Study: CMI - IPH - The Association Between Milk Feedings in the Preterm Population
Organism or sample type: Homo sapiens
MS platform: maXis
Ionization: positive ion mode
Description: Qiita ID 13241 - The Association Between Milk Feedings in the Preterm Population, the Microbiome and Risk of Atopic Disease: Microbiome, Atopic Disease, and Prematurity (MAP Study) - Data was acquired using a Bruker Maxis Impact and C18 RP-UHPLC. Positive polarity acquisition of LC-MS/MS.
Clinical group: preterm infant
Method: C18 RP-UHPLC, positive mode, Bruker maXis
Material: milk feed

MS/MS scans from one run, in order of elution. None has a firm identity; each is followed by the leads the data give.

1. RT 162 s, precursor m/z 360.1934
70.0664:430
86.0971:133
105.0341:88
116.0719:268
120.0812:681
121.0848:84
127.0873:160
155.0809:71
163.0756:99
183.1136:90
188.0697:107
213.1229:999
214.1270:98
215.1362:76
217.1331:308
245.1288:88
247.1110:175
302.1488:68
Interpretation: Likely Phe-Pro-Pro, NC(Cc1ccccc1)C(=O)N1CCCC1C(=O)N1CCCC1C(=O)O or a close isomer (C19H25N3O4, [M+H]+).
Annotated peaks: 86.0971 C5H12N+ | 105.0341 C7H5O+ | 120.0812 C8H10N+ | 127.0873 C6H11N2O+ | 155.0809 C7H11N2O2+ | 163.0756 C10H11O2+ | 183.1136 C9H15N2O2+ | 213.1229 C10H17N2O3+ | 217.1331 C13H17N2O+ | 245.1288 C14H17N2O2+ | 247.1110 C16H13N3+•
Structure candidates for C19H25N3O4 [M+H]+, most likely first: Phe-Pro-Pro, NC(Cc1ccccc1)C(=O)N1CCCC1C(=O)N1CCCC1C(=O)O (0.77) | something else (0.23)

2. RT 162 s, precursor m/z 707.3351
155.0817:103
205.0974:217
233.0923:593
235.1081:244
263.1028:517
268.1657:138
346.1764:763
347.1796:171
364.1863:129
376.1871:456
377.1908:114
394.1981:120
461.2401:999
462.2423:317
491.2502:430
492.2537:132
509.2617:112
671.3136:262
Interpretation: Precursor loses 2 H2O to 671.3136. Fragments with one fitting formula: 155.0817 C7H11N2O2+.

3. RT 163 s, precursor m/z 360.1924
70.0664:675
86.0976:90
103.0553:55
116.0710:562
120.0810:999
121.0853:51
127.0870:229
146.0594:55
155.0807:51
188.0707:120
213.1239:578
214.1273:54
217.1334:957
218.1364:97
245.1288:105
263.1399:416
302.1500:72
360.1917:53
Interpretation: Tentatively Pro-Phe-Pro, O=C(NC(Cc1ccccc1)C(=O)N1CCCC1C(=O)O)C1CCCN1 or a related isomer (C19H25N3O4, [M+H]+). Likely class: Polypeptides.
Annotated peaks: 103.0553 C8H7+ | 116.0710 C5H10NO2+ | 120.0810 C8H10N+ | 127.0870 C6H11N2O+ | 146.0594 C9H8NO+ | 188.0707 C11H10NO2+ | 213.1239 C10H17N2O3+ | 217.1334 C13H17N2O+ | 245.1288 C14H17N2O2+ | 263.1399 C14H19N2O3+ (loss of C5H7NO) | 302.1500 C16H20N3O3+ (loss of C3H6O) | 360.1917 C19H26N3O4+ (precursor)
Structure candidates for C19H25N3O4 [M+H]+, most likely first: Pro-Phe-Pro, O=C(NC(Cc1ccccc1)C(=O)N1CCCC1C(=O)O)C1CCCN1 (0.54) | Phe-Pro-Pro, NC(Cc1ccccc1)C(=O)N1CCCC1C(=O)N1CCCC1C(=O)O (0.08) | something else (0.38)

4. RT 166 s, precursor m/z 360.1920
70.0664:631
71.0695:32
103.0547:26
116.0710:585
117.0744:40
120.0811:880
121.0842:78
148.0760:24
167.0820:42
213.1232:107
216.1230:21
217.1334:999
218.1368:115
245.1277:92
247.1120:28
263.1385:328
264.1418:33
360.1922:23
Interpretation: Tentatively Pro-Phe-Pro, O=C(NC(Cc1ccccc1)C(=O)N1CCCC1C(=O)O)C1CCCN1 or a related isomer (C19H25N3O4, [M+H]+). Likely class: Polypeptides.
Annotated peaks: 116.0710 C5H10NO2+ | 120.0811 C8H10N+ | 167.0820 C8H11N2O2+ | 213.1232 C10H17N2O3+ | 217.1334 C13H17N2O+ | 263.1385 C14H19N2O3+ (loss of C5H7NO) | 360.1922 C19H26N3O4+ (precursor)
Structure candidates for C19H25N3O4 [M+H]+, most likely first: Pro-Phe-Pro, O=C(NC(Cc1ccccc1)C(=O)N1CCCC1C(=O)O)C1CCCN1 (0.56) | Phe-Pro-Pro, NC(Cc1ccccc1)C(=O)N1CCCC1C(=O)N1CCCC1C(=O)O (0.08) | something else (0.36)

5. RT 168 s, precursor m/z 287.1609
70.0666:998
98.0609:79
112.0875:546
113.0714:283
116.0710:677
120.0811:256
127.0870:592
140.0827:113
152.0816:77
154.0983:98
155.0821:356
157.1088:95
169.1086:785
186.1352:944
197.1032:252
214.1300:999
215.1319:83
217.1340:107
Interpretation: Fragments with one fitting formula: 169.1086 C7H13N4O+, 157.1088 C6H13N4O+, 155.0821 C7H11N2O2+, 152.0816 C7H10N3O+, 127.0870 C6H11N2O+, 120.0811 C8H10N+, 116.0710 C5H10NO2+, 113.0714 C5H9N2O+, 112.0875 C5H10N3+.

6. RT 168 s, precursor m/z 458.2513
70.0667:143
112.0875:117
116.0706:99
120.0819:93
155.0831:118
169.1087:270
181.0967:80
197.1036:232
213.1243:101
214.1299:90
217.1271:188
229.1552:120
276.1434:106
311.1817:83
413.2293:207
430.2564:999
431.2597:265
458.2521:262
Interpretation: Best ion formula, uncertain: C22H32N7O4+.
Annotated peaks: 112.0875 C5H10N3+ | 116.0706 C5H10NO2+ | 120.0819 C8H10N+ | 169.1087 C7H13N4O+ | 181.0967 C9H13N2O2+ | 197.1036 C8H13N4O2+ | 213.1243 C10H17N2O3+ | 214.1299 C8H16N5O2+ | 229.1552 C11H21N2O3+ | 413.2293 C21H29N6O3+ (loss of CH3NO) | 430.2564 C21H32N7O3+ (loss of CO) | 458.2521 C22H32N7O4+ (precursor)
Structure candidates for C22H31N7O4 [M+H]+, most likely first: N=C(N)NCCCC1NC(=O)CNC(=O)C2CCCN2C(=O)C(Cc2ccccc2)NC1=O (in silico) (0.08) | N=C(N)NCCCC1NC(=O)C2CCCN2C(=O)C(Cc2ccccc2)NC(=O)CNC1=O (in silico) (0.04) | something else (0.88)

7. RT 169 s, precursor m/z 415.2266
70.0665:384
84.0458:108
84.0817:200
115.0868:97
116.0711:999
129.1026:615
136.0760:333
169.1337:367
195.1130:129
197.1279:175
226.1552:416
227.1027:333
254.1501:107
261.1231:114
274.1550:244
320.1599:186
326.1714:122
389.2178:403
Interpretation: Fragments with one fitting formula: 169.1337 C9H17N2O+, 136.0760 C8H10NO+, 129.1026 C6H13N2O+, 116.0711 C5H10NO2+, 115.0868 C5H11N2O+.

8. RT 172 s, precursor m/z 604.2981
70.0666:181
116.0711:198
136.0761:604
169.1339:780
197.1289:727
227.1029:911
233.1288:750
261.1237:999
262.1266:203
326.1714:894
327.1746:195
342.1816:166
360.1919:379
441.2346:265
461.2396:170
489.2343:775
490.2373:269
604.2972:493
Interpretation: Likely beta-casochemotide-1, CC(C)C(NC(=O)C1CCCN1C(=O)C(N)Cc1ccc(O)cc1)C(=O)NC(CCC(=O)O)C(=O)N1CCCC1C(=O)O or a close isomer (C29H41N5O9, [M+H]+). Likely class: Polypeptides.
Annotated peaks: 116.0711 C5H10NO2+ | 136.0761 C8H10NO+ | 169.1339 C9H17N2O+ | 197.1289 C10H17N2O2+ | 227.1029 C10H15N2O4+ | 233.1288 C13H17N2O2+ | 261.1237 C14H17N2O3+ | 326.1714 C15H24N3O5+ | 342.1816 C19H24N3O3+ | 360.1919 C19H26N3O4+ | 441.2346 C20H33N4O7+ | 461.2396 C23H33N4O6+ | 489.2343 C24H33N4O7+ | 604.2972 C29H42N5O9+ (precursor)
Structure candidates for C29H41N5O9 [M+H]+, most likely first: beta-casochemotide-1, CC(C)C(NC(=O)C1CCCN1C(=O)C(N)Cc1ccc(O)cc1)C(=O)NC(CCC(=O)O)C(=O)N1CCCC1C(=O)O (0.74) | something else (0.26)

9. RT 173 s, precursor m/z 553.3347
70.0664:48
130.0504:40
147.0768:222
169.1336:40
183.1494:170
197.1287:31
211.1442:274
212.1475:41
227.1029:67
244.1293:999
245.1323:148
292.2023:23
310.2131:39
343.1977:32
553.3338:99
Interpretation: Tentatively CC(C)CC(N)C(=O)N1CCCC1C(=O)NC(C(=O)N1CCCC1C(=O)NC(CCC(N)=O)C(=O)O)C(C)C or a related isomer (C26H44N6O7, [M+H]+).
Annotated peaks: 130.0504 C5H8NO3+ | 147.0768 C5H11N2O3+ | 183.1494 C10H19N2O+ | 211.1442 C11H19N2O2+ | 227.1029 C10H15N2O4+ | 244.1293 C10H18N3O4+ | 553.3338 C26H45N6O7+ (precursor)
Structure candidates for C26H44N6O7 [M+H]+, most likely first: CC(C)CC(N)C(=O)N1CCCC1C(=O)NC(C(=O)N1CCCC1C(=O)NC(CCC(N)=O)C(=O)O)C(C)C (0.54) | CCC(C)C(N)C(=O)N1CCCC1C(=O)NC(C(=O)N1CCCC1C(=O)NC(CCC(N)=O)C(=O)O)C(C)C (in silico) (0.07) | something else (0.39)

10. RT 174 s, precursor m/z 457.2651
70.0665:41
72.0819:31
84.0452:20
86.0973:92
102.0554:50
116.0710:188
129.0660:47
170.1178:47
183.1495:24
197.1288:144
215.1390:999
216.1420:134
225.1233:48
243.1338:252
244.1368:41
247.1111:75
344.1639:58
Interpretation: C21H37N4O7+; most likely C21H36N4O7 as [M+H]+. No structure assigned. Likely class: Carboxylic acids and derivatives. This scan alone may not settle the call.
Annotated peaks: 86.0973 C5H12N+ | 102.0554 C4H8NO2+ | 116.0710 C5H10NO2+ | 129.0660 C5H9N2O2+ | 170.1178 C9H16NO2+ | 197.1288 C10H17N2O2+ | 215.1390 C10H19N2O3+ | 225.1233 C11H17N2O3+ | 243.1338 C11H19N2O4+
Structure candidates for C21H36N4O7 [M+H]+, most likely first: CCC(C)C(NC(=O)C(N)CCC(=O)O)C(=O)NC(C(=O)N1CCCC1C(=O)O)C(C)C (in silico) (0.06) | CC(C)CC(NC(=O)C(N)CCC(=O)O)C(=O)NC(C(=O)N1CCCC1C(=O)O)C(C)C (in silico) (0.05) | something else (0.89)

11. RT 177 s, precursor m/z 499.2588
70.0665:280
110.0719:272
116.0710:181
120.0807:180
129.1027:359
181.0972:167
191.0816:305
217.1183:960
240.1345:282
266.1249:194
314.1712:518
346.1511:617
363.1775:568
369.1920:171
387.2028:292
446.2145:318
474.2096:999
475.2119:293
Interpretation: Fragments with one fitting formula: 129.1027 C6H13N2O+, 120.0807 C8H10N+, 116.0710 C5H10NO2+, 110.0719 C5H8N3+.

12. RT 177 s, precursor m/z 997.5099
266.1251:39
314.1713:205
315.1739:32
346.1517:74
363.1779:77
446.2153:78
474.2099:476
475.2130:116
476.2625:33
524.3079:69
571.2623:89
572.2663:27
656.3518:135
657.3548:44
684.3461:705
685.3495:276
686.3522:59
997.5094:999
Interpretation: C46H69N12O13+; most likely C46H68N12O13 as [M+H]+. No structure assigned.
Annotated peaks: 266.1251 C11H16N5O3+ | 314.1713 C14H24N3O5+ | 346.1517 C16H20N5O4+ | 997.5094 C46H69N12O13+ (precursor)
Structure candidates for C46H68N12O13 [M+H]+, most likely first: CC(C)CC(NC(=O)C1CCCN1C(=O)C(CCC(N)=O)NC(=O)C(Cc1cnc[nH]1)NC(=O)C1CCCN1C(=O)C1CCC(=O)N1)C(=O)N1CCCC1C(=O)N1CCCC1C(=O)NC(C(=O)O)C(C)O (in silico) (0.08) | CCC(C)C(NC(=O)C1CCCN1C(=O)C(CCC(N)=O)NC(=O)C(Cc1cnc[nH]1)NC(=O)C1CCCN1C(=O)C1CCC(=O)N1)C(=O)N1CCCC1C(=O)N1CCCC1C(=O)NC(C(=O)O)C(C)O (in silico) (0.03) | something else (0.89)

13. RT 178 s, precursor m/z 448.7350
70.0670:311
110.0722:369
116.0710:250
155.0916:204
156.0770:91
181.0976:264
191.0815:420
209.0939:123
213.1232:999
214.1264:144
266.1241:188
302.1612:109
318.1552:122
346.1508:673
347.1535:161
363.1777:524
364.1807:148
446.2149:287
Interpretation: Fragments with one fitting formula: 156.0770 C6H10N3O2+, 116.0710 C5H10NO2+.

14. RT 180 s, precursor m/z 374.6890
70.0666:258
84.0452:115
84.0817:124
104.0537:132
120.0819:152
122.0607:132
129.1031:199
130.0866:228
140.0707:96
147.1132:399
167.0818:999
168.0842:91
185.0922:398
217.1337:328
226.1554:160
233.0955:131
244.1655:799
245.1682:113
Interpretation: Fragments with one fitting formula: 167.0818 C8H11N2O2+, 147.1132 C6H15N2O2+, 140.0707 C7H10NO2+, 130.0866 C6H12NO2+, 122.0607 C7H8NO+.

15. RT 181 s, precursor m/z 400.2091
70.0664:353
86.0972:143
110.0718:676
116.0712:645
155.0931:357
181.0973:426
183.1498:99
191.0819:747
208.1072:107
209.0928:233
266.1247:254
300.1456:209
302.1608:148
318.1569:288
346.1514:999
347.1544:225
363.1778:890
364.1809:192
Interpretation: Fragments with one fitting formula: 155.0931 C6H11N4O+, 116.0712 C5H10NO2+, 110.0718 C5H8N3+.

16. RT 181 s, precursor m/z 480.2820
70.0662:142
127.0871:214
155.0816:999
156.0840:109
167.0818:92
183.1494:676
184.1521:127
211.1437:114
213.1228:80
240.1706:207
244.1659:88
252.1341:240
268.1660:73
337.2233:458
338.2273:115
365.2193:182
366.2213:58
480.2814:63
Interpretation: Tentatively CCC(C)C(NC(=O)C1CCCN1C(=O)CNC(=O)C1CCCN1)C(=O)N1CCCC1C(=O)O or a related isomer (C23H37N5O6, [M+H]+). Likely class: Polypeptides.
Annotated peaks: 70.0662 C4H8N+ | 127.0871 C6H11N2O+ | 155.0816 C7H11N2O2+ | 167.0818 C8H11N2O2+ | 183.1494 C10H19N2O+ | 211.1437 C11H19N2O2+ | 240.1706 C12H22N3O2+ | 244.1659 C11H22N3O3+ | 252.1341 C12H18N3O3+ | 268.1660 C13H22N3O3+ | 337.2233 C17H29N4O3+ | 365.2193 C18H29N4O4+ | 480.2814 C23H38N5O6+ (precursor)
Structure candidates for C23H37N5O6 [M+H]+, most likely first: CCC(C)C(NC(=O)C1CCCN1C(=O)CNC(=O)C1CCCN1)C(=O)N1CCCC1C(=O)O (0.55) | CC(C)CC(NC(=O)C1CCCN1C(=O)CNC(=O)C1CCCN1)C(=O)N1CCCC1C(=O)O (in silico) (0.03) | something else (0.42)

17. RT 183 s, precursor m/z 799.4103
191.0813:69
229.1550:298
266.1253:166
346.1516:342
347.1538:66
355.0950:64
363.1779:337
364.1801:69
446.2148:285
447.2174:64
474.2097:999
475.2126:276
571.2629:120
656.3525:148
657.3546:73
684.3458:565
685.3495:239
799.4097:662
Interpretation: Best ion formula, uncertain: C37H55N10O10+.
Annotated peaks: 191.0813 C10H11N2O2+ | 229.1550 C11H21N2O3+ | 266.1253 C11H16N5O3+ | 346.1516 C16H20N5O4+ | 355.0950 C19H11N6O2+ | 571.2629 C26H35N8O7+ | 656.3525 C31H46N9O7+ | 684.3458 C32H46N9O8+ | 799.4097 C37H55N10O10+ (precursor)

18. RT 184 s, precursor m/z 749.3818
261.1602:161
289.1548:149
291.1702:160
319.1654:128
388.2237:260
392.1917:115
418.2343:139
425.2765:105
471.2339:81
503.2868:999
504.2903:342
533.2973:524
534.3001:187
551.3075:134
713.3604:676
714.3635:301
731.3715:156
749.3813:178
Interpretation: Precursor loses H2O to 731.3715, 2 H2O to 713.3604, C12H20O10 to 425.2765. Ranked ion formulas (unconfirmed): C33H57N4O15+ (88% of fragment height).

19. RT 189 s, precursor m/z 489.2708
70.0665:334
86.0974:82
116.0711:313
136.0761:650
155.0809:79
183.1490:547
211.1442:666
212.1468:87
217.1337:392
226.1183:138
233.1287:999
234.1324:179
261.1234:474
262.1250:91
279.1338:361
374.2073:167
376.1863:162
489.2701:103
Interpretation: Tentatively CC(C)CC(N)C(=O)N1CCCC1C(=O)NC(Cc1ccc(O)cc1)C(=O)N1CCCC1C(=O)O or a related isomer (C25H36N4O6, [M+H]+). Likely class: Polypeptides.
Annotated peaks: 86.0974 C5H12N+ | 116.0711 C5H10NO2+ | 136.0761 C8H10NO+ | 155.0809 C7H11N2O2+ | 183.1490 C10H19N2O+ | 211.1442 C11H19N2O2+ | 217.1337 C13H17N2O+ | 226.1183 C10H16N3O3+ | 233.1287 C13H17N2O2+ | 261.1234 C14H17N2O3+ | 279.1338 C14H19N2O4+ | 374.2073 C20H28N3O4+ | 376.1863 C19H26N3O5+ | 489.2701 C25H37N4O6+ (precursor)
Structure candidates for C25H36N4O6 [M+H]+, most likely first: CC(C)CC(N)C(=O)N1CCCC1C(=O)NC(Cc1ccc(O)cc1)C(=O)N1CCCC1C(=O)O (0.34) | CCC(C)C(N)C(=O)N1CCCC1C(=O)NC(Cc1ccc(O)cc1)C(=O)N1CCCC1C(=O)O (in silico) (0.06) | something else (0.60)

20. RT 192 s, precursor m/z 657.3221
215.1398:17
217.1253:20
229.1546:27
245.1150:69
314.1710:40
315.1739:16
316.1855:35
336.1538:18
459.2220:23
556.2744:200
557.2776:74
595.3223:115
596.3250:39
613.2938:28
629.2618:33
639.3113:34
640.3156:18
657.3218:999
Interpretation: C30H46N6NaO9+; most likely C30H46N6O9 as [M+Na]+. No structure assigned. Another ion of the same compound would help confirm this.
Annotated peaks: 215.1398 C10H19N2O3+ | 229.1546 C11H21N2O3+ | 314.1710 C14H24N3O5+ | 316.1855 C12H27N3NaO5+ | 336.1538 C14H23N3NaO5+ | 556.2744 C26H39N5NaO7+ | 595.3223 C29H44N6NaO6+ (loss of CH2O3) | 639.3113 C30H44N6NaO8+ (loss of H2O) | 657.3218 C30H46N6NaO9+ (precursor)

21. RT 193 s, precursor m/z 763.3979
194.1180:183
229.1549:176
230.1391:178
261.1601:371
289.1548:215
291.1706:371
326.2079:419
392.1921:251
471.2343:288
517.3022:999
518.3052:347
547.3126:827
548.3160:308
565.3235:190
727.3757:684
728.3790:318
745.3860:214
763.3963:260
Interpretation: Unknown.

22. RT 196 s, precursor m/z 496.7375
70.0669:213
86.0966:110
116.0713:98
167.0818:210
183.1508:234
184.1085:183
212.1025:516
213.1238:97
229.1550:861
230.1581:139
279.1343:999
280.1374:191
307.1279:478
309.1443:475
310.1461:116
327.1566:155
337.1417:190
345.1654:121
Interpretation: Fragments with one fitting formula: 167.0818 C8H11N2O2+, 116.0713 C5H10NO2+, 86.0966 C5H12N+.

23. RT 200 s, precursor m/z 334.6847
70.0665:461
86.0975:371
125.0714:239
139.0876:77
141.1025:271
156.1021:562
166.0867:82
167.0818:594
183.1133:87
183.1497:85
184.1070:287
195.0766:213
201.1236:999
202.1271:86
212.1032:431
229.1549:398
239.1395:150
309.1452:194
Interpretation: Fragments with one fitting formula: 125.0714 C6H9N2O+.

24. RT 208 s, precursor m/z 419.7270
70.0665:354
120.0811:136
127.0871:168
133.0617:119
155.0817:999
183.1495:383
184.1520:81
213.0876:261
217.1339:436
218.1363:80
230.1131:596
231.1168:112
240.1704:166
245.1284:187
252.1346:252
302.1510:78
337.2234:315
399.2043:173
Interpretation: Fragments with one fitting formula: 155.0817 C7H11N2O2+, 127.0871 C6H11N2O+, 120.0811 C8H10N+.

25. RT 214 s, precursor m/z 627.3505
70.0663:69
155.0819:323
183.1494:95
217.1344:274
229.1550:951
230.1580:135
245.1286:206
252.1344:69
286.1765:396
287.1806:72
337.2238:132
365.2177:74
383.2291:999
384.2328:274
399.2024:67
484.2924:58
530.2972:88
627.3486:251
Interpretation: Likely Isoleucine, L-prolyl-phenylalanyl-prolylglycyl-prolyl-, CCC(C)C(NC(=O)C1CCCN1C(=O)CNC(=O)C1CCCN1C(=O)C(Cc1ccccc1)NC(=O)C1CCCN1)C(=O)O or a close isomer (C32H46N6O7, [M+H]+). Likely class: Polypeptides.
Annotated peaks: 155.0819 C7H11N2O2+ | 183.1494 C10H19N2O+ | 217.1344 C13H17N2O+ | 229.1550 C11H21N2O3+ | 245.1286 C14H17N2O2+ | 252.1344 C12H18N3O3+ | 286.1765 C13H24N3O4+ | 365.2177 C18H29N4O4+ | 383.2291 C18H31N4O5+ | 399.2024 C21H27N4O4+ | 484.2924 C26H38N5O4+ | 530.2972 C27H40N5O6+ (loss of C5H7NO) | 627.3486 C32H47N6O7+ (precursor)
Structure candidates for C32H46N6O7 [M+H]+, most likely first: Isoleucine, L-prolyl-phenylalanyl-prolylglycyl-prolyl-, CCC(C)C(NC(=O)C1CCCN1C(=O)CNC(=O)C1CCCN1C(=O)C(Cc1ccccc1)NC(=O)C1CCCN1)C(=O)O (0.70) | CC(C)CC(NC(=O)C1CCCN1C(=O)CNC(=O)C1CCCN1C(=O)C(Cc1ccccc1)NC(=O)C1CCCN1)C(=O)O (in silico) (0.03) | something else (0.27)
